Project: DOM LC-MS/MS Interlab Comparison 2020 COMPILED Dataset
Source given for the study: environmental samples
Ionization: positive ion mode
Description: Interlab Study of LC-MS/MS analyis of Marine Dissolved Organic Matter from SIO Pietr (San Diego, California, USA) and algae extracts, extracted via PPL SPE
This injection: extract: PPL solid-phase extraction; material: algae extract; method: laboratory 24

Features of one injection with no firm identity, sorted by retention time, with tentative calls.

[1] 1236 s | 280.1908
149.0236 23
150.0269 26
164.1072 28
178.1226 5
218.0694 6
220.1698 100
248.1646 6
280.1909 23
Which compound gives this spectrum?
Best ion formula, uncertain: C16H26NO3+. (p = 0.80).
Annotated peaks: 149.0236: C8H5O3+ | 164.1072: C10H14NO+ | 178.1226: C11H16NO+ | 220.1698: C14H22NO+ loss of C2H4O2 | 248.1646: C15H22NO2+ loss of CH4O | 280.1909: C16H26NO3+ (precursor)

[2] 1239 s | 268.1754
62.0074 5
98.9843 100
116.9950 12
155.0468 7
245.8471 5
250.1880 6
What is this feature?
Tentatively Tributyl phosphate, CCCCOP(=O)(OCCCC)OCCCC (C12H27O4P, [M+H]+). The selected precursor is its M+1 isotope peak. (p = 0.53)

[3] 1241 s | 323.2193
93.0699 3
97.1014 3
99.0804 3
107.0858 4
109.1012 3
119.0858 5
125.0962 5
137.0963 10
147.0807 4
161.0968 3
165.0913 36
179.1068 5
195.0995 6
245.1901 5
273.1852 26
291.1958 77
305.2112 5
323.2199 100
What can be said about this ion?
Best ion formula, uncertain: C17H32NaO4+. This ion alone may not settle the call.

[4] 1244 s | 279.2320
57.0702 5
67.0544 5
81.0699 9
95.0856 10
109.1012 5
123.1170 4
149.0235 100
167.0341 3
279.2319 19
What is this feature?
Composition C18H31O2+; not identified further. Much of the strong signal is not assigned to this ion.

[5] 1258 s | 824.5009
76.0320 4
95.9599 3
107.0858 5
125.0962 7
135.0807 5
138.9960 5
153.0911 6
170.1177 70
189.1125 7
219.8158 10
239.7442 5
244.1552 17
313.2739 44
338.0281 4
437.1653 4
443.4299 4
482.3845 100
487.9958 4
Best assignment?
C40H74NO16+; most likely C40H73NO16 as [M+H]+. No structure assigned. (p = 0.82).
Annotated peaks: 107.0858: C8H11+ | 125.0962: C8H13O+ | 135.0807: C9H11O+ | 153.0911: C9H13O2+ | 170.1177: C9H16NO2+ | 189.1125: C9H17O4+ | 244.1552: C12H22NO4+ | 313.2739: C19H37O3+ | 482.3845: C28H52NO5+

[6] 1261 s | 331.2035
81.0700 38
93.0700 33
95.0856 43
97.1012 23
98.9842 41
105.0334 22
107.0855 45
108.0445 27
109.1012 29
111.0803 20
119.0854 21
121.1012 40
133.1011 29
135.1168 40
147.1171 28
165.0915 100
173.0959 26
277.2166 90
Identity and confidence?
Low-mass fragments fit 173.0959 C12H13O+, 165.0915 C10H13O2+, 147.1171 C11H15+, 135.1168 C10H15+, 133.1011 C10H13+, 119.0854 C9H11+, 111.0803 C7H11O+, 109.1012 C8H13+, 108.0445 C6H6NO+, 107.0855 C8H11+, 105.0334 C7H5O+, 97.1012 C7H13+, 95.0856 C7H11+, 93.0700 C7H9+, 81.0700 C6H9+. Possible markers: 105.0334 (benzoyl). Candidate ion formulas, none certain: C18H32ClO3+ (score 0.12, explains 96%); C19H32KO2+ (score 0.09, explains 96%).

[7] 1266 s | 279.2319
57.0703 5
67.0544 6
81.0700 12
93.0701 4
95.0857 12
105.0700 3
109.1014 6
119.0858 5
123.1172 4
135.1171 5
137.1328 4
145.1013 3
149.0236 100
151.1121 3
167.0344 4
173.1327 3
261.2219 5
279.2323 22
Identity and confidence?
Composition C18H31O2+; not identified further. Much of the strong signal is not assigned to this ion.

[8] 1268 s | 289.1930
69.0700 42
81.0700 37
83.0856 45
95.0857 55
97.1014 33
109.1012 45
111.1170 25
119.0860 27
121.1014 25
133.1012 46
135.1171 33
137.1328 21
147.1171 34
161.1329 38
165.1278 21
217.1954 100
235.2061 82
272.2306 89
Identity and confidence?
Low-mass fragments fit 165.1278 C11H17O+, 161.1329 C12H17+, 147.1171 C11H15+, 137.1328 C10H17+, 135.1171 C10H15+, 133.1012 C10H13+, 119.0860 C9H11+, 111.1170 C8H15+, 109.1012 C8H13+, 97.1014 C7H13+, 95.0857 C7H11+, 83.0856 C6H11+, 81.0700 C6H9+, 69.0700 C5H9+.

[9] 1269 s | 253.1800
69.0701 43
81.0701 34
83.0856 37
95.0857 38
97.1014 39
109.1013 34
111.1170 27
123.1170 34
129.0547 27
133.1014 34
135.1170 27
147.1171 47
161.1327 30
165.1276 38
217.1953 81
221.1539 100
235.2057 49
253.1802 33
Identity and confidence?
C15H25O3+; most likely C15H24O3 as [M+H]+. No structure assigned. (p = 0.85).
Annotated peaks: 69.0701: C5H9+ | 81.0701: C6H9+ | 83.0856: C6H11+ | 95.0857: C7H11+ | 97.1014: C7H13+ | 109.1013: C8H13+ | 111.1170: C8H15+ | 123.1170: C9H15+ | 129.0547: C6H9O3+ | 133.1014: C10H13+ | 135.1170: C10H15+ | 147.1171: C11H15+ | 161.1327: C12H17+ loss of C3H8O3 | 165.1276: C11H17O+ loss of C4H8O2 | 221.1539: C14H21O2+ loss of CH4O | 253.1802: C15H25O3+ (precursor)

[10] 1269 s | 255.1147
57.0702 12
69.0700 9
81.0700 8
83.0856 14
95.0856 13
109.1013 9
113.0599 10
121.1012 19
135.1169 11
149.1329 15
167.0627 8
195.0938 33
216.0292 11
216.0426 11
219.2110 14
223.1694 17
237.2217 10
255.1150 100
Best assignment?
Precursor loses C2H4O2 to 195.0938. Low-mass fragments fit 149.1329 C11H17+, 135.1169 C10H15+, 113.0599 C6H9O2+, 109.1013 C8H13+, 95.0856 C7H11+, 83.0856 C6H11+, 81.0700 C6H9+, 69.0700 C5H9+, 57.0702 C4H9+.

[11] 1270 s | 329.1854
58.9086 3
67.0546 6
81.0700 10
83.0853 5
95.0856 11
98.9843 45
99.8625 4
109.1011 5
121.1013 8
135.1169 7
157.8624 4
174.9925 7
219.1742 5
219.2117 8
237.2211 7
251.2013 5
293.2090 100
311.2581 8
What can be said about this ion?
Precursor loses HCl to 293.2090. Low-mass fragments fit 135.1169 C10H15+, 109.1011 C8H13+, 95.0856 C7H11+, 81.0700 C6H9+, 67.0546 C5H7+.

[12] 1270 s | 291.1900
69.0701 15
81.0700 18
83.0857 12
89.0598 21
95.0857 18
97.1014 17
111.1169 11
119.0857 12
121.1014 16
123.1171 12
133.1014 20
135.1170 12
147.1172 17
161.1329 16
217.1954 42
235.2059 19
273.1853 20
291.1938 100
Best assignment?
Low-mass fragments fit 161.1329 C12H17+, 147.1172 C11H15+, 135.1170 C10H15+, 133.1014 C10H13+, 123.1171 C9H15+, 119.0857 C9H11+, 111.1169 C8H15+, 97.1014 C7H13+, 95.0857 C7H11+, 89.0598 C4H9O2+, 83.0857 C6H11+, 81.0700 C6H9+, 69.0701 C5H9+. Possible markers: 89.0598 (polyethylene glycol unit).

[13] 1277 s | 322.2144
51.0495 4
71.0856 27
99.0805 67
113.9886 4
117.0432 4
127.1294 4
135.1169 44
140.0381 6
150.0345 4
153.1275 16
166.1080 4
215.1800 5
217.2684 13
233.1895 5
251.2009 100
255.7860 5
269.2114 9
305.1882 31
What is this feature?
Precursor loses NH3 to 305.1882. Candidate ion formulas, none certain: C15H33NO4P+ (score 0.75, explains 66%). If C15H33NO4P+: peaks explained: 305.1882 C15H30O4P+, 153.1275 C10H17O+, 135.1169 C10H15+, 99.0805 C6H11O+, 71.0856 C5H11+.

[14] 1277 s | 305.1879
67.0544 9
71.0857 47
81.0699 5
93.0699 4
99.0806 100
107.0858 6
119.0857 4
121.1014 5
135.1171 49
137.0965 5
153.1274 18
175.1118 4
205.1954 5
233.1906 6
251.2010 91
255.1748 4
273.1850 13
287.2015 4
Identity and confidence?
Low-mass fragments fit 153.1274 C10H17O+, 137.0965 C9H13O+, 135.1171 C10H15+, 107.0858 C8H11+, 99.0806 C6H11O+, 81.0699 C6H9+, 71.0857 C5H11+, 67.0544 C5H7+.

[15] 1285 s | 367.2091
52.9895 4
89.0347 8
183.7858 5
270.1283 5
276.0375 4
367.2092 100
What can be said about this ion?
Best ion formula, uncertain: C18H32NaO6+. This ion alone may not settle the call.

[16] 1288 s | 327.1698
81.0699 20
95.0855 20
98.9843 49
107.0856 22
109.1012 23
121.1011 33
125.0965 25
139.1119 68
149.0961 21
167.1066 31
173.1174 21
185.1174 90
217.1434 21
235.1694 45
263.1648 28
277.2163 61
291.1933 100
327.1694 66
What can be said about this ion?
Precursor loses HCl to 291.1933. Low-mass fragments fit 173.1174 C9H17O3+, 149.0961 C10H13O+, 139.1119 C9H15O+, 125.0965 C8H13O+, 109.1012 C8H13+, 107.0856 C8H11+, 95.0855 C7H11+, 81.0699 C6H9+.

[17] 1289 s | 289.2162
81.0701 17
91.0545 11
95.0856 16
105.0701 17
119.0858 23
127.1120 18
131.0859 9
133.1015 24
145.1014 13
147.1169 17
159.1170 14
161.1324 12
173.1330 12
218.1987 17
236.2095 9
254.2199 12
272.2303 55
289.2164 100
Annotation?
Composition C19H29O2+; not identified further. (p = 0.99).
Annotated peaks: 81.0701: C6H9+ | 91.0545: C7H7+ | 95.0856: C7H11+ | 105.0701: C8H9+ | 119.0858: C9H11+ | 127.1120: C8H15O+ | 131.0859: C10H11+ | 133.1015: C10H13+ | 145.1014: C11H13+ | 147.1169: C11H15+ | 159.1170: C12H15+ | 161.1324: C12H17+ | 173.1330: C13H17+ | 289.2164: C19H29O2+ (precursor)

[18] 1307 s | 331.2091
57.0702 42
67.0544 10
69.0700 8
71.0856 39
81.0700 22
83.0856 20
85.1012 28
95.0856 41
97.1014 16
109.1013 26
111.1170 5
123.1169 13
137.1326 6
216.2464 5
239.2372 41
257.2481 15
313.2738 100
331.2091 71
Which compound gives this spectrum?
Low-mass fragments fit 137.1326 C10H17+, 123.1169 C9H15+, 111.1170 C8H15+, 109.1013 C8H13+, 97.1014 C7H13+, 95.0856 C7H11+, 85.1012 C6H13+, 83.0856 C6H11+, 81.0700 C6H9+, 71.0856 C5H11+, 69.0700 C5H9+, 67.0544 C5H7+, 57.0702 C4H9+.

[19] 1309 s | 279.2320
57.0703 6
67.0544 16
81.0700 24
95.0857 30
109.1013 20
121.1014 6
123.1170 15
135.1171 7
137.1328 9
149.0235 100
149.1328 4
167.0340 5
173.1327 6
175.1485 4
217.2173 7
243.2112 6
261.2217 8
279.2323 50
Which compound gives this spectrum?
Composition C18H31O2+; not identified further. (p = 1.00).
Annotated peaks: 57.0703: C4H9+ | 67.0544: C5H7+ | 81.0700: C6H9+ | 95.0857: C7H11+ | 109.1013: C8H13+ | 123.1170: C9H15+ | 135.1171: C10H15+ | 137.1328: C10H17+ | 149.1328: C11H17+ | 175.1485: C13H19+ | 243.2112: C18H27+ loss of 2 H2O | 261.2217: C18H29O+ loss of H2O | 279.2323: C18H31O2+ (precursor)

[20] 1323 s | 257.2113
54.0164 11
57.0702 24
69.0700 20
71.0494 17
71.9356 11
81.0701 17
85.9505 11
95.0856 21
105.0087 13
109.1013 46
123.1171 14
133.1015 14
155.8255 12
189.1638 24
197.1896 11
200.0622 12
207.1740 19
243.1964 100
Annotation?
Composition C15H29O3+; not identified further. A better scan would help confirm this. (p = 0.98).
Annotated peaks: 57.0702: C4H9+ | 69.0700: C5H9+ | 71.0494: C4H7O+ | 81.0701: C6H9+ | 95.0856: C7H11+ | 109.1013: C8H13+ | 123.1171: C9H15+ | 133.1015: C10H13+ | 189.1638: C14H21+ loss of CH8O3 | 197.1896: C13H25O+ loss of C2H4O2 | 207.1740: C14H23O+ loss of CH6O2 | 243.1964: C14H27O3+ loss of CH2

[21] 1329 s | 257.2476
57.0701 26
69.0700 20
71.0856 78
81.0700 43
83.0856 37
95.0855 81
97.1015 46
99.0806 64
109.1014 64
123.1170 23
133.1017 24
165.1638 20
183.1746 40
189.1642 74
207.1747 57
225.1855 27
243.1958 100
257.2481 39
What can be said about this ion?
C16H33O2+; most likely C16H32O2 as [M+H]+. No structure assigned. (p = 0.75).
Annotated peaks: 57.0701: C4H9+ | 69.0700: C5H9+ | 71.0856: C5H11+ | 81.0700: C6H9+ | 83.0856: C6H11+ | 95.0855: C7H11+ | 97.1015: C7H13+ | 99.0806: C6H11O+ | 109.1014: C8H13+ | 123.1170: C9H15+ | 183.1746: C12H23O+ loss of C4H10O | 257.2481: C16H33O2+ (precursor)

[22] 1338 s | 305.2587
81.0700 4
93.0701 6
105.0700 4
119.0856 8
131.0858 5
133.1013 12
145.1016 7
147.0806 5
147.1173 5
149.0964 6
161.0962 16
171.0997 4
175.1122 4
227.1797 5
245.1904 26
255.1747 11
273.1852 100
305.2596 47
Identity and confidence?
Low-mass fragments fit 149.0964 C10H13O+, 147.1173 C11H15+, 145.1016 C11H13+, 133.1013 C10H13+, 131.0858 C10H11+, 119.0856 C9H11+, 93.0701 C7H9+.

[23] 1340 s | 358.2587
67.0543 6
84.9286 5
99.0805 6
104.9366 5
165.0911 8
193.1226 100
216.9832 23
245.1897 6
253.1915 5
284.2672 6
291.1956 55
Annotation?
Best ion formula, uncertain: C19H36NO5+. (p = 0.67).
Annotated peaks: 67.0543: C5H7+ | 99.0805: C6H11O+ | 165.0911: C10H13O2+ | 193.1226: C12H17O2+ | 245.1897: C17H25O+ | 291.1956: C18H27O3+ loss of CH9NO2

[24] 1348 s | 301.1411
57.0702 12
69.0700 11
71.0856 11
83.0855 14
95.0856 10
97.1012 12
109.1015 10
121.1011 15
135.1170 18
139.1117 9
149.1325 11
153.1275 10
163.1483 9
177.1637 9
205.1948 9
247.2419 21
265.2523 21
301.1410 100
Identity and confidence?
Composition C16H22NaO4+; not identified further. This ion alone may not settle the call. (p = 0.98).
Annotated peaks: 57.0702: C4H9+ | 69.0700: C5H9+ | 71.0856: C5H11+ | 83.0855: C6H11+ | 95.0856: C7H11+ | 97.1012: C7H13+ | 109.1015: C8H13+ | 135.1170: C10H15+ | 139.1117: C9H15O+ | 149.1325: C11H17+ | 153.1275: C10H17O+ | 163.1483: C12H19+ | 177.1637: C13H21+ | 301.1410: C16H22NaO4+ (precursor)

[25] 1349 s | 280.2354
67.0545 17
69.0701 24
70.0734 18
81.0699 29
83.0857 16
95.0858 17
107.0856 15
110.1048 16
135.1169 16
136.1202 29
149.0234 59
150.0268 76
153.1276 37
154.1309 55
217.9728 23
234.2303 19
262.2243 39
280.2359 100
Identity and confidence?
Composition C18H31O2+; not identified further. The selected precursor is its M+1 isotope peak.
